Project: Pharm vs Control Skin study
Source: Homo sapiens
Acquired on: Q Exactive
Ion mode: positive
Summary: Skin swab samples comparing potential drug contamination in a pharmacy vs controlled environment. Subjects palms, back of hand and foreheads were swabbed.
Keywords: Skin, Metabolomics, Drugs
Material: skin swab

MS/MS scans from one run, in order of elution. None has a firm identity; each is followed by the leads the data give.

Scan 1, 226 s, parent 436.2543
83.0857,42 C6H11+;97.1012,31 C7H13+;125.0962,47 C8H13O+;175.0966,39 C8H15O4+;189.1122,46 C9H17O4+;213.1123,62 C11H17O4+;227.1281,76 C12H19O4+;231.1229,82 C11H19O5+;245.1386,100 C12H21O5+;401.2173,43 C20H33O8+ (loss of H2O + NH3)
ID: Tentative composition C20H38NO9+.

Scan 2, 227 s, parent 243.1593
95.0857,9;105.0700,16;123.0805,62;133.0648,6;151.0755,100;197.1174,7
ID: Likely formula C13H22O4 ([M+H]+, ion C13H23O4+). Much of the strong signal is not assigned to this ion.

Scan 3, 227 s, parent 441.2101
125.0957,8 C8H13O+;191.0693,6;197.0788,6 C8H14NaO4+;211.0944,13 C9H16NaO4+;253.1056,12 C11H18NaO5+;267.1198,11 C12H20NaO5+;313.0232,12;313.0559,6;428.2237,6;441.2089,100 C20H34NaO9+ precursor
ID: Tentative composition C20H34NaO9+.

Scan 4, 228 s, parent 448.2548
97.1013,20 C7H13+;123.0806,49 C8H11O+;125.0962,32 C8H13O+;151.0758,15 C9H11O2+;187.0966,20 C9H15O4+;189.1123,33 C9H17O4+;227.1281,100 C12H19O4+;243.1231,40 C12H19O5+;245.1388,45 C12H21O5+;413.2174,47 C21H33O8+ (loss of H2O + NH3)
ID: Tentative composition C21H38NO9+.

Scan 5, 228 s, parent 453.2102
91.8935,6;97.1015,9 C7H13+;123.0810,7 C8H11O+;125.0963,12 C8H13O+;189.1119,10 C9H17O4+;209.0787,75 C9H14NaO4+;265.1049,16 C12H18NaO5+;267.1216,6;412.0845,7;453.2103,100 C21H34NaO9+ precursor
ID: Likely formula C21H34O9 ([M+Na]+, ion C21H34NaO9+). Confidence 0.73.

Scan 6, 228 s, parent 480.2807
97.1012,29 C7H13+;109.1013,38 C8H13+;125.0962,41 C8H13O+;155.1066,31 C9H15O2+;173.1173,39 C9H17O3+;189.1118,40 C9H17O4+;227.1280,100 C12H19O4+;245.1387,48 C12H21O5+;275.1490,27 C13H23O6+;445.2435,35 C22H37O9+ (loss of H2O + NH3)
ID: Tentative composition C22H42NO10+.

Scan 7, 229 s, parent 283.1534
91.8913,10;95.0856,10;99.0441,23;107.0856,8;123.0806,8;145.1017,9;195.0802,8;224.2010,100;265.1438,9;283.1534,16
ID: Low-mass fragments fit 145.1017 C11H13+, 123.0806 C8H11O+, 107.0856 C8H11+, 99.0441 C5H7O2+, 95.0856 C7H11+.

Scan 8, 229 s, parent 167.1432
81.0702,18 C6H9+ (loss of C5H10O);84.9598,47;85.0650,25 C5H9O+ (loss of C6H10);93.0700,33 C7H9+ (loss of C4H10O);107.0856,100 C8H11+ (loss of C3H8O);109.0647,40 C7H9O+ (loss of C4H10);121.1011,45 C9H13+ (loss of C2H6O);125.0961,17 C8H13O+ (loss of C3H6);149.0600,21;149.0966,23
ID: Likely formula C11H18O ([M+H]+, ion C11H19O+). Confidence 0.82.
Structure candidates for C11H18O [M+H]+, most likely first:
Nopol, CC1(C)C2CC=C(CCO)C1C2 12%
something else 88%

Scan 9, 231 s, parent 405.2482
55.0547,29 C4H7+;83.0859,28 C6H11+;97.1013,81 C7H13+;125.0962,100 C8H13O+;171.1017,28 C9H15O3+;189.1123,67 C9H17O4+;217.1439,65 C11H21O4+;227.1283,32 C12H19O4+;245.1390,54 C12H21O5+;387.2378,34 C20H35O7+ (loss of H2O)
ID: Tentative composition C20H37O8+.

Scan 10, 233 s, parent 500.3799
57.0340,7 C3H5O+;59.0497,100 C3H7O+;99.0444,4 C5H7O2+;117.0911,37 C6H13O2+;175.1331,11 C9H19O3+;233.1754,5 C12H25O4+
ID: Likely PPG (8), CC(O)COC(C)COC(C)COC(C)COC(C)COC(C)COC(C)COC(C)CO (C24H50O9, [M+NH4]+). Class: Organooxygen compounds. Confidence 0.72.
Structure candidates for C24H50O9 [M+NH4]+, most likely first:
PPG (8), CC(O)COC(C)COC(C)COC(C)COC(C)COC(C)COC(C)COC(C)CO 72%
CC(O)COC(C)COC(C)COC(C)COCC(C)OCC(C)OCC(C)OCC(C)O 6%
something else 22%

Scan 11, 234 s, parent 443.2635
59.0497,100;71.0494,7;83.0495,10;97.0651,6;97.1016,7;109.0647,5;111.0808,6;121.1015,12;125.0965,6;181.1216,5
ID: Ranked ion formulas (unconfirmed): C23H39O8+ 0.58. Under C23H39O8+: fragments: 181.1216 C11H17O2+, 125.0965 C8H13O+, 121.1015 C9H13+, 111.0808 C7H11O+, 109.0647 C7H9O+, 97.1016 C7H13+, 97.0651 C6H9O+, 83.0495 C5H7O+, 71.0494 C4H7O+, 59.0497 C3H7O+.

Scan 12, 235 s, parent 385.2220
55.0548,10 C4H7+;67.0546,14 C5H7+;95.0857,100 C7H11+;97.1011,32 C7H13+;107.0856,14 C8H11+;109.1013,15 C8H13+;125.0962,32 C8H13O+;189.1126,14 C9H17O4+;227.1282,19 C12H19O4+;385.2203,28 C20H33O7+ precursor
ID: Likely formula C20H32O7 ([M+H]+, ion C20H33O7+). A better scan would help confirm this. Confidence 0.71.

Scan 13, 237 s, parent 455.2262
55.0550,2 C4H7+;97.1012,10 C7H13+;107.0857,3 C8H11+;125.0962,12 C8H13O+;171.1022,5 C9H15O3+;189.1125,10 C9H17O4+;211.0945,38 C9H16NaO4+;245.1381,7 C12H21O5+;267.1204,24 C12H20NaO5+;455.2258,100 C21H36NaO9+ precursor
ID: Tentative composition C21H36NaO9+.

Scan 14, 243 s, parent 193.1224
81.0338,15 C5H5O+;93.0701,16 C7H9+;105.0700,71 C8H9+ (loss of C4H8O2);119.0856,12 C9H11+ (loss of C3H6O2);133.0648,72 C9H9O+ (loss of C3H8O);133.1015,24 C10H13+ (loss of C2H4O2);135.1170,12 C10H15+ (loss of C2H2O2);147.1167,13 C11H15+ (loss of CH2O2);161.0599,100;193.1227,22 C12H17O2+ precursor
ID: Composition C12H17O2+; not identified further. Confidence 0.99.

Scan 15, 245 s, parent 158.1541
57.0704,10 C4H9+;78.9974,3;97.0077,8;102.0914,40 C5H12NO+ (loss of C4H8);106.9920,17;112.1124,4 C7H14N+ (loss of C2H6O);116.1071,2 C6H14NO+ (loss of C3H6);124.1051,2;125.0026,24;158.1541,100 C9H20NO+ precursor
ID: Likely formula C9H19NO ([M+H]+, ion C9H20NO+). Confidence 0.83.

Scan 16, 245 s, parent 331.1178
81.0702,10 C6H9+;85.1014,8 C6H13+;113.0962,14 C7H13O+;137.0597,12 C8H9O2+;183.0809,15 C13H11O+;189.1117,8;211.0764,11 C14H11O2+;271.0970,10 C16H15O4+ (loss of C2H4O2);295.2272,13;331.1184,100 C18H19O6+ precursor
ID: Tentative composition C18H19O6+. Confidence 0.65.

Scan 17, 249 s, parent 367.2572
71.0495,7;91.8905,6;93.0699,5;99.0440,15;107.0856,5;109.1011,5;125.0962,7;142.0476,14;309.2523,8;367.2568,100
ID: Low-mass fragments fit 125.0962 C8H13O+, 109.1011 C8H13+, 107.0856 C8H11+, 99.0440 C5H7O2+, 93.0699 C7H9+, 71.0495 C4H7O+.

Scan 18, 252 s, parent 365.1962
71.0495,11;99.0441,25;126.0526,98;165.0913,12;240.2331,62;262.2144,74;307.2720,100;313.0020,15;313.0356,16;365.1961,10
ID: Tentative composition C20H29O6+. A better scan would help confirm this. Much of the strong signal is not assigned to this ion.

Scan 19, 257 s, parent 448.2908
83.0495,16 C5H7O+;97.1013,23 C7H13+;123.1169,44 C9H15+;125.0962,37 C8H13O+;187.1330,33 C10H19O3+;189.1126,37 C9H17O4+;227.1281,88 C12H19O4+;243.1593,59 C13H23O4+;245.1388,100 C12H21O5+;413.2549,38 C22H37O7+ (loss of H2O + NH3)
ID: Tentative composition C22H42NO8+.

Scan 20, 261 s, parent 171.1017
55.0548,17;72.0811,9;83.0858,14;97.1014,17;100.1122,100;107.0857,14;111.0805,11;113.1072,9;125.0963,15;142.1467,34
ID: Likely formula C9H14O3 ([M+H]+, ion C9H15O3+). Much of the strong signal is not assigned to this ion.

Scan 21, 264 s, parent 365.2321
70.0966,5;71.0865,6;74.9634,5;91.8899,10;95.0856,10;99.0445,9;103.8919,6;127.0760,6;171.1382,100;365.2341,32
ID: Ranked ion formulas (unconfirmed): C21H33O5+ 0.42. Low-mass fragments fit 171.1382 C10H19O2+, 99.0445 C5H7O2+, 95.0856 C7H11+.

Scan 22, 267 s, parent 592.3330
83.0858,29 C6H11+;97.1013,25 C7H13+;125.0962,37 C8H13O+;143.0706,14 C7H11O3+;175.0970,14 C8H15O4+;189.1124,24 C9H17O4+;199.0971,16 C10H15O4+;213.1122,44 C11H17O4+;227.1281,100 C12H19O4+;387.2013,29 C19H31O8+
ID: Tentative composition C28H50NO12+.

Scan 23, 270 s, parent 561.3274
55.0548,33 C4H7+;83.0857,83 C6H11+;97.1013,78 C7H13+;111.0807,33 C7H11O+;125.0962,100 C8H13O+;175.0966,46 C8H15O4+;189.1122,60 C9H17O4+;213.1128,45 C11H17O4+;227.1280,72 C12H19O4+;373.2225,32 C19H33O7+
ID: Tentative composition C28H49O11+.

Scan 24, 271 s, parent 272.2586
57.0703,5 C4H9+;58.0656,13 C3H8N+;71.0858,4 C5H11+;85.1014,2 C6H13+;91.8892,2;91.8940,2;104.0706,24 C4H10NO2+;237.1876,2;254.2482,3 C16H32NO+ (loss of H2O);272.2587,100 C16H34NO2+ precursor
ID: [M+H]+ of C16H33NO2; probably 2-(Dodecyldimethylammonio)acetate, CCCCCCCCCCCC[N+](C)(C)CC(=O)[O-] or a near isomer. Class: Carboxylic acids and derivatives. Confidence 0.81.
Structure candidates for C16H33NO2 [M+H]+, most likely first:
2-(Dodecyldimethylammonio)acetate, CCCCCCCCCCCC[N+](C)(C)CC(=O)[O-] 81%
something else 19%

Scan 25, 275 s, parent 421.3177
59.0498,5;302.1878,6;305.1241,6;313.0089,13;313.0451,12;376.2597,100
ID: Ranked ion formulas (unconfirmed): C23H41N4O3+ 0.11. Precursor loses C2H7N to 376.2597.

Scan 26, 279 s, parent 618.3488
95.0856,17 C7H11+;97.1013,31 C7H13+;123.0805,39 C8H11O+;125.0962,45 C8H13O+;153.0913,21 C9H13O2+;171.1017,15 C9H15O3+;189.1120,28 C9H17O4+;227.1281,100 C12H19O4+;397.2211,17;413.2172,35 C21H33O8+
ID: Tentative composition C30H52NO12+. Another ion of the same compound would help confirm this. Confidence 0.84.

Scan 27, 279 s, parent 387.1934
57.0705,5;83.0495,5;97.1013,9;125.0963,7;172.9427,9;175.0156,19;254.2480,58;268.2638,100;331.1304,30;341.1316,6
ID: Tentative composition C21H32KO4+. Another ion of the same compound would help confirm this. Much of the strong signal is not assigned to this ion.

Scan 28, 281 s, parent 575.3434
83.0858,22 C6H11+;97.1013,77 C7H13+;125.0963,94 C8H13O+;153.0909,21 C9H13O2+;171.1019,36 C9H15O3+;189.1124,75 C9H17O4+;227.1280,100 C12H19O4+;245.1384,33 C12H21O5+;369.2269,36 C20H33O6+;387.2379,48 C20H35O7+
ID: Tentative composition C29H51O11+.

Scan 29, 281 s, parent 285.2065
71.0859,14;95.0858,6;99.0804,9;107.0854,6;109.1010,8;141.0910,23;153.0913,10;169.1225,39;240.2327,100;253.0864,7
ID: Likely formula C16H28O4 ([M+H]+, ion C16H29O4+).

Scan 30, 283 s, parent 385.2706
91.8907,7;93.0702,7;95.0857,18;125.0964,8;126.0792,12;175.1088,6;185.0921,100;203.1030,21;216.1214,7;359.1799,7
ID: Ranked ion formulas (unconfirmed): C20H37N2O5+ 0.30. Low-mass fragments fit 125.0964 C8H13O+, 95.0857 C7H11+, 93.0702 C7H9+.

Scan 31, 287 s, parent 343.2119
71.0858,42 C5H11+;95.0855,64 C7H11+;99.0806,42 C6H11O+;109.1013,75 C8H13+;125.0960,37 C8H13O+;137.0960,48 C9H13O+;155.1065,35 C9H15O2+;189.1123,44 C9H17O4+;227.1283,26 C12H19O4+;240.2326,100
ID: Tentative composition C18H31O6+. Confidence 0.63.

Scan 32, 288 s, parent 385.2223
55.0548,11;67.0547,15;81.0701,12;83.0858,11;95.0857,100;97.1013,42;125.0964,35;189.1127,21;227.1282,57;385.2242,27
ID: Ranked ion formulas (unconfirmed): C20H33O7+ 0.85. Under C20H33O7+: main product ions: 227.1282 C12H19O4+, 189.1127 C9H17O4+, 125.0964 C8H13O+, 97.1013 C7H13+, 95.0857 C7H11+, 83.0858 C6H11+, 81.0701 C6H9+, 67.0547 C5H7+, 55.0548 C4H7+.

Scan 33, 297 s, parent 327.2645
105.0336,32 C7H5O+;106.0371,6;109.1015,5 C8H13+;128.0708,8 C6H10NO2+;149.0599,38 C9H9O2+;150.0633,10;226.2168,100 C14H28NO+;299.2691,6 C17H35N2O2+ (loss of CO);327.2633,18 C18H35N2O3+ precursor
ID: Likely formula C18H34N2O3 ([M+H]+, ion C18H35N2O3+). Confidence 0.74.

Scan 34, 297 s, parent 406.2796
57.0705,25 C4H9+;97.1014,19 C7H13+;125.0962,36 C8H13O+;127.1118,20 C8H15O+;171.1021,12 C9H15O3+;189.1124,28 C9H17O4+;201.1487,100 C11H21O3+;227.1279,49;245.1384,50 C12H21O5+;371.2434,37 C20H35O6+ (loss of H2O + NH3)
ID: Tentative composition C20H40NO7+.
